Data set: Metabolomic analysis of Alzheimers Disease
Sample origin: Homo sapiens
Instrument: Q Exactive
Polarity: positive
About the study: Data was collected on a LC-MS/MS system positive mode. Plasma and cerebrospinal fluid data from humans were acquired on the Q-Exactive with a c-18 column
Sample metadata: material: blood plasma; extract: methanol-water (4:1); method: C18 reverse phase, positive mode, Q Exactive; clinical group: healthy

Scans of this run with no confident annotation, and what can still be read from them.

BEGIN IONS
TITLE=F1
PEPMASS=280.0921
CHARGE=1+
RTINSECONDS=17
72.0814 53 C4H10N+
80.9485 87
86.0970 154 C5H12N+
96.9221 49
104.1074 775 C5H14NO+ choline
114.0917 78 C6H12NO+
118.0869 64 C5H12NO2+
160.0970 47 C7H14NO3+
162.0503 111
164.0297 53
216.1232 50
221.0186 999 C5H11NaO6P+ from *CCOP(=O)([O-])OCC(O)CO
244.1182 41
280.0918 378 C8H20NNaO6P+ precursor
END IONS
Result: [M+Na]+ of C8H20NO6P, probably Glycero-3-phosphocholine, C[N+](C)(C)CCOP(=O)([O-])OCC(O)CO. Class: Glycerophospholipids.
Chance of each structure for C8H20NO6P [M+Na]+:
  83% Glycero-3-phosphocholine, C[N+](C)(C)CCOP(=O)([O-])OCC(O)CO
  3% beta-glycerylphosphocholine, C[N+](C)(C)CCOP(=O)([O-])OC(CO)CO
  14% not listed

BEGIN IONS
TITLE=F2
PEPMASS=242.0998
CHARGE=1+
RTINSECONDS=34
111.9680 6
112.0373 110 C3H7NNaO2+
125.0578 8 C5H10NaO2+
153.0522 74 C6H10NaO3+ (C3H7NO2 lost)
171.0621 13
212.1596 6
224.0894 100 C9H15NNaO4+ (H2O lost)
242.0999 999 C9H17NNaO5+ precursor
END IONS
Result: [M+Na]+ of C9H17NO5, probably pantothenic acid, CC(C)(CO)C(O)C(=O)NCCC(=O)O.
Chance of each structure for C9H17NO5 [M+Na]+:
  85% pantothenic acid, CC(C)(CO)C(O)C(=O)NCCC(=O)O
  15% not listed

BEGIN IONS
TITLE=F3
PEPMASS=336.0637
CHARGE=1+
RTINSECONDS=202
258.0318 272 C14H9ClNO2+ (C2H6O3 lost)
286.0267 999 C15H9ClNO3+ (CH6O2 lost)
318.0527 124
336.0636 189 C16H15ClNO5+ precursor
END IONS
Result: Tentatively COC(=O)c1c(C)nc(CO)c(C(=O)O)c1-c1ccccc1Cl or a related isomer (C16H14ClNO5, [M+H]+).
Chance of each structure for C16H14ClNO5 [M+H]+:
  41% COC(=O)c1c(C)nc(CO)c(C(=O)O)c1-c1ccccc1Cl
  59% not listed

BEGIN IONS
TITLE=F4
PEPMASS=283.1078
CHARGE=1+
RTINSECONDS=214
55.0187 46 C3H3O+
198.0784 55
213.1021 138 C13H13N2O+ (C3H2O2 lost)
226.0739 323 C13H10N2O2+•
229.0973 215 C13H13N2O2+ (C3H2O lost)
240.0892 128 C14H12N2O2+•
241.0974 999 C14H13N2O2+ (C2H2O lost)
255.1120 129
283.1082 285 C16H15N2O3+ precursor
END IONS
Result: Ion formula probably C16H15N2O3+. This ion alone may not settle the call.

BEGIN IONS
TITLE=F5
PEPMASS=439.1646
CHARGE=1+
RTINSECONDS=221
169.0526 42 C8H10ClN2+
180.0809 53 C13H10N+
192.0812 142 C14H10N+
206.0836 52
207.0919 999 C14H11N2+
235.0981 140 C14H11N4+
375.1372 60
385.1774 73 C22H21N6O+ (H3ClO lost)
END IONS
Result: Tentatively CC(O)CCc1nc(Cl)c(CO)n1Cc1ccc(-c2ccccc2-c2nn[nH]n2)cc1 or a related isomer (C22H23ClN6O2, [M+H]+).
Chance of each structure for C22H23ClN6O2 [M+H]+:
  41% CC(O)CCc1nc(Cl)c(CO)n1Cc1ccc(-c2ccccc2-c2nn[nH]n2)cc1
  6% CCCC(O)c1nc(Cl)c(CO)n1Cc1ccc(-c2ccccc2-c2nn[nH]n2)cc1
  53% not listed

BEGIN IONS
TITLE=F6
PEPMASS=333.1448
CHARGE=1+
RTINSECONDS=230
81.0706 147 C6H9+
85.0654 219 C5H9O+
96.0447 63 C5H6NO+
101.0239 125 C4H5O3+
109.0654 92 C7H9O+
123.1169 131 C9H15+
127.0755 101 C7H11O2+
134.0967 56 C9H12N+
136.0758 184 C8H10NO+
138.0550 103 C7H8NO2+
143.0942 109
148.0761 170 C9H10NO+
161.0707 177 C9H9N2O+
162.0916 197 C10H12NO+
172.0755 61 C11H10NO+
174.0917 418 C11H12NO+
188.0715 95 C11H10NO2+
189.1029 57 C11H13N2O+
190.0862 377 C11H12NO2+
202.1068 72
212.0917 119 C10H14NO4+
215.1183 236 C13H15N2O+
216.1022 167 C13H14NO2+
216.1236 100
231.1133 179 C13H15N2O2+
233.1297 100 C13H17N2O2+
241.1350 53 C15H17N2O+ (C2H4O4 lost)
243.1134 204 C14H15N2O2+ (C3H6O3 lost)
246.1119 64
269.1284 229 C16H17N2O2+ (CH2O2 + H2O lost)
270.1114 66
287.1393 339 C16H19N2O3+ (CH2O2 lost)
291.1334 217
297.1241 140 C17H17N2O3+ (2 H2O lost)
315.1339 740
333.1439 999 C17H21N2O5+ precursor
END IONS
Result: Ion formula probably C17H21N2O5+.

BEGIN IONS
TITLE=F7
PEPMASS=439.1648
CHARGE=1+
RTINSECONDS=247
169.0528 112 C8H10ClN2+
178.0778 50
180.0810 115 C13H10N+
190.0651 70 C14H8N+
192.0812 166 C14H10N+
206.0832 68
207.0917 999 C14H11N2+
235.0980 193 C14H11N4+
258.1033 57 C17H12N3+
339.1606 129 C22H19N4+
360.1244 41 C17H19ClN5O2+ (C5H5N lost)
375.1372 177
403.1431 82
END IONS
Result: Tentatively CC(O)CCc1nc(Cl)c(CO)n1Cc1ccc(-c2ccccc2-c2nn[nH]n2)cc1 or a related isomer (C22H23ClN6O2, [M+H]+).
Chance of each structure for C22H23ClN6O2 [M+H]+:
  41% CC(O)CCc1nc(Cl)c(CO)n1Cc1ccc(-c2ccccc2-c2nn[nH]n2)cc1
  6% CCCC(O)c1nc(Cl)c(CO)n1Cc1ccc(-c2ccccc2-c2nn[nH]n2)cc1
  53% not listed

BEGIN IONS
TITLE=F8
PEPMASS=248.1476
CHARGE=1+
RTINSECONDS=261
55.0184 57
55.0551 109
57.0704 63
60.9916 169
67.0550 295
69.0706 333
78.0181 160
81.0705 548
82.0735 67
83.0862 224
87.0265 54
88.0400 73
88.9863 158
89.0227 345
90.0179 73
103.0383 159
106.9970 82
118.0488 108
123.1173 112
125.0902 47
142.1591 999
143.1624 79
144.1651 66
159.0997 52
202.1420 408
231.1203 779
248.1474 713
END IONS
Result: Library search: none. No formula scored well. Mass differences fit CH2O2 to 202.1420. Fragments with one fitting formula: 142.1591 C9H20N+, 123.1173 C9H15+, 83.0862 C6H11+, 81.0705 C6H9+, 69.0706 C5H9+, 57.0704 C4H9+.

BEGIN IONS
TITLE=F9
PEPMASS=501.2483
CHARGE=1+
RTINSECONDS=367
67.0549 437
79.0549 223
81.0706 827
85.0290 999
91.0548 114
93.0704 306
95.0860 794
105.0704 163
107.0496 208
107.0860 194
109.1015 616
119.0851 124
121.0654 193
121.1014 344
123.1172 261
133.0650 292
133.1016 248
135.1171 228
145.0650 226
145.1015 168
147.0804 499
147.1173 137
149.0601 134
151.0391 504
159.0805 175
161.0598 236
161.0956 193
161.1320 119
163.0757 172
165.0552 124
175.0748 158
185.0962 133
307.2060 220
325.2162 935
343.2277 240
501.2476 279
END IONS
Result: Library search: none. No formula scored well. Mass differences fit C6H8O6 to 325.2162. Fragments with one fitting formula: 159.0805 C11H11O+, 151.0391 C8H7O3+, 147.1173 C11H15+, 145.1015 C11H13+, 145.0650 C10H9O+, 135.1171 C10H15+, 133.1016 C10H13+, 133.0650 C9H9O+, 123.1172 C9H15+, 121.1014 C9H13+, 121.0654 C8H9O+, 109.1015 C8H13+, 107.0860 C8H11+, 107.0496 C7H7O+, 105.0704 C8H9+, 95.0860 C7H11+, 93.0704 C7H9+, 91.0548 C7H7+, 85.0290 C4H5O2+, 81.0706 C6H9+, 79.0549 C6H7+, 67.0549 C5H7+.

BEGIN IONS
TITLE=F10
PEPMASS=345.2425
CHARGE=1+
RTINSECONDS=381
55.0551 44 C4H7+
69.0706 97 C5H9+
81.0705 58 C6H9+
83.0862 63 C6H11+
95.0860 57 C7H11+
97.1017 54 C7H13+
109.1016 46 C8H13+
133.0650 60 C9H9O+
145.0648 94 C10H9O+
147.0806 57 C10H11O+
151.0391 820 C8H7O3+
161.0598 104 C10H9O2+
173.0600 94 C11H9O2+
173.0965 46 C12H13O+
175.0753 66 C11H11O2+
177.0547 82 C10H9O3+
179.0707 55 C10H11O3+
187.0753 43 C12H11O2+
191.0703 120 C11H11O3+
327.2319 999
345.2424 333 C22H33O3+ precursor
END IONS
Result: The ion is C22H33O3+.

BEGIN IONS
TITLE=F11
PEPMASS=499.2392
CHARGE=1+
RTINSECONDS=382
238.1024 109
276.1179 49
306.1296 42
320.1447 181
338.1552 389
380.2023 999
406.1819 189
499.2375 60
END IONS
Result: [M+H]+ of C31H31FN2O3, probably CC(C)c1c(C(=O)Nc2ccccc2)c(-c2ccccc2)c(-c2ccc(F)cc2)n1CCCCC(=O)O. Class: Pyrroles.
Chance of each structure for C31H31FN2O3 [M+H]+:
  78% CC(C)c1c(C(=O)Nc2ccccc2)c(-c2ccccc2)c(-c2ccc(F)cc2)n1CCCCC(=O)O
  22% not listed

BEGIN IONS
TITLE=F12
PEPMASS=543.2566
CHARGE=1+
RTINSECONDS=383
199.0213 191 C6H8NaO6+
349.2147 87 C22H30NaO2+
367.2245 999 C22H32NaO3+
543.2567 199 C28H40NaO9+ precursor
END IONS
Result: Tentatively CC(=O)C1(OC2OC(C(=O)O)C(O)C(O)C2O)CCC2C3CC(C)C4=CC(=O)CCC4(C)C3CCC21C or a related isomer (C28H40O9, [M+Na]+).
Chance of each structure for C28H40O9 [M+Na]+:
  41% CC(=O)C1(OC2OC(C(=O)O)C(O)C(O)C2O)CCC2C3CC(C)C4=CC(=O)CCC4(C)C3CCC21C
  14% CC(=O)C1C(OC2OC(C(=O)O)C(O)C(O)C2O)CC2C3CC(C)C4=CC(=O)CCC4(C)C3CCC21C
  45% not listed

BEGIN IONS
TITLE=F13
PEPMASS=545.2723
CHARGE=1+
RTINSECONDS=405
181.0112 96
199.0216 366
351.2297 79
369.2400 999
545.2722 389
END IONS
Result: Likely formula C28H42O9 ([M+Na]+, ion C28H42NaO9+).

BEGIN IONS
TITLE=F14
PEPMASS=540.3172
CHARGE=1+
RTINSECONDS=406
85.0290 49 C4H5O2+
97.1022 50 C7H13+
107.0493 76 C7H7O+
133.0652 58 C9H9O+
147.0806 119 C10H11O+
151.0391 999 C8H7O3+
161.0603 52 C10H9O2+
173.0954 42
175.0755 41 C11H11O2+
179.0703 93 C10H11O3+
256.2637 42 C16H34NO+
329.2480 214 C22H33O2+
347.2580 453
END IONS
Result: Likely formula C28H42O9 ([M+NH4]+, ion C28H46NO9+). Class: Organooxygen compounds.

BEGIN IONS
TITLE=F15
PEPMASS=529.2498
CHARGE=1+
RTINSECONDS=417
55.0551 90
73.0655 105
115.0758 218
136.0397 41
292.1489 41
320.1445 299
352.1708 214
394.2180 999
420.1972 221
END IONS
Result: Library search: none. No formula scored well. Fragments with one fitting formula: 115.0758 C6H11O2+, 73.0655 C4H9O+.

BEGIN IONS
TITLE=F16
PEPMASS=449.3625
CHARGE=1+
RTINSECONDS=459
55.0550 68 C4H7+
57.0706 159 C4H9+
67.0549 94 C5H7+
69.0706 146 C5H9+
71.0861 120 C5H11+
79.0552 63 C6H7+
81.0706 211 C6H9+
83.0861 174 C6H11+
93.0705 199 C7H9+
95.0862 305 C7H11+
97.1017 103 C7H13+
105.0703 123 C8H9+
107.0861 138 C8H11+
109.1016 92 C8H13+
119.0857 190 C9H11+
121.0649 85 C8H9O+
121.1010 67 C9H13+
123.1170 61 C9H15+
131.0857 84 C10H11+
133.1015 109 C10H13+
135.1170 110 C10H15+
145.1015 90 C11H13+
149.1326 129 C11H17+
161.1326 174 C12H17+
175.1483 176 C13H19+
187.1495 72 C14H19+
209.1549 61 C13H21O2+
277.2165 108 C18H29O2+
301.2517 90
319.2621 129
385.3480 85 C27H45O+ (CH2O2 + H2O lost)
389.3419 340 C26H45O2+ (C2H4O2 lost)
395.3306 111
403.3572 246 C27H47O2+ (CH2O2 lost)
413.3410 546
431.3513 999
END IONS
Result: The ion is C28H49O4+.
